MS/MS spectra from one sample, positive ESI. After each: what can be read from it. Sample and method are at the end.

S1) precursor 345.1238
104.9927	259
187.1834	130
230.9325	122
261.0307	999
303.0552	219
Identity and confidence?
Candidate ion formulas, none certain: C18H18FN2O4+ 0.09. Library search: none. The spectrum may be mixed. It comes off at 1.5 min.

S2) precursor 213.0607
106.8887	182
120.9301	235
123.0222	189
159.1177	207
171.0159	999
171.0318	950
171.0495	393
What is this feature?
Neutral losses: C2H2O to 171.0495. Formula: undetermined. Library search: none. It comes off at 1.2 min.

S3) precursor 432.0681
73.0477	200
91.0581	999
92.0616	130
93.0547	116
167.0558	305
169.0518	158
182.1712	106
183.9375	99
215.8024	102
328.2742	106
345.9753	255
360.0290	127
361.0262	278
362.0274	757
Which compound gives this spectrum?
Candidate ion formulas, none certain: C19H18N3O5S2+ 0.37. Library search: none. It comes off at 1.9 min.

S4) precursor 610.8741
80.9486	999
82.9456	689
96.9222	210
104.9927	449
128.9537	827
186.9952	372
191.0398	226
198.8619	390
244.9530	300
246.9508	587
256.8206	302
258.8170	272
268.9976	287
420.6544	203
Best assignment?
Likely inorganic or metal-containing ion. Estimated probability 0.80. The spectrum may be mixed. It comes off at 0.3 min.

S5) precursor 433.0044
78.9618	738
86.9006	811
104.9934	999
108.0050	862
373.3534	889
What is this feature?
Likely salt cluster ion: C10H15O10Na6+. A better scan would help confirm this. Estimated probability 0.85. It comes off at 1.0 min.

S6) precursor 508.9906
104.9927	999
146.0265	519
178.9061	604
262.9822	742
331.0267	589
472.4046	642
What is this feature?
Likely inorganic or metal-containing ion. A better scan would help confirm this. Estimated probability 0.78. It comes off at 0.9 min.

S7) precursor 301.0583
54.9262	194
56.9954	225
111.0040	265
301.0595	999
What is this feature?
Best ion formula, uncertain: C12H16N2O3PS+. What was isolated is the M+2 isotope of that ion. It comes off at 0.6 min.

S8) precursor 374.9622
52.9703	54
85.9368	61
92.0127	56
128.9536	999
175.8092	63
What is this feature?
Likely inorganic or metal-containing ion. Estimated probability 0.65. It comes off at 0.5 min.

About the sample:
Species: Homo sapiens
MS platform: Thermo Scientific Q Exactive Orbitrap
Study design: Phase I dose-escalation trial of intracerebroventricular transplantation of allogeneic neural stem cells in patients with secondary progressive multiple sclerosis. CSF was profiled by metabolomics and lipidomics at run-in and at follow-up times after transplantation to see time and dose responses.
This injection: time: 6 months after transplantation; method: lipidomics positive mode; clinical group: secondary progressive multiple sclerosis; treatment: intracerebroventricular transplantation of allogeneic neural stem cells; material: cerebrospinal fluid
Dataset: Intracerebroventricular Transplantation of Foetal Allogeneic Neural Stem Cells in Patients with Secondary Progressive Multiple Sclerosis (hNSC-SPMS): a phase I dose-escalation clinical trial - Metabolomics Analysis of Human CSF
